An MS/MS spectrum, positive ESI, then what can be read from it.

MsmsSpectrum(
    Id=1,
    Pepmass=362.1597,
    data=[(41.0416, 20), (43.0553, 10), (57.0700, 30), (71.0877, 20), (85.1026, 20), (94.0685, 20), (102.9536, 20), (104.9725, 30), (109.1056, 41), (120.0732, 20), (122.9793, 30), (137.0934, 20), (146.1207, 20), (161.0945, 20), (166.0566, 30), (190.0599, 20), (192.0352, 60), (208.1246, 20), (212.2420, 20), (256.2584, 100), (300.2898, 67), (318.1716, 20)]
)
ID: Mass differences fit CO2 to 318.1716. By mass alone: 85.1026 C6H13+, 71.0877 C5H11+, 57.0700 C4H9+, 43.0553 C3H7+. Formula: undetermined. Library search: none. Retention time: 1.1 min.

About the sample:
Species: Haliotis discus hannai
MS platform: ABI Sciex 5600 TripleTOF
Study design: Juvenile Pacific abalone were acclimated at 10 °C or 30 °C for 62 days, then exposed to acute 31 °C heat stress. Hepatopancreas metabolomes were compared before and after heat exposure to study metabolic adaptation to heat.
Method: positive ion mode, HILIC
Material: hepatopancreas
Treatment: 31 °C acute heat for 3 hours
Acclimation: 30 °C for 62 days
Run details: heat exposure: group H exposure to 31°C for 3hours
Project: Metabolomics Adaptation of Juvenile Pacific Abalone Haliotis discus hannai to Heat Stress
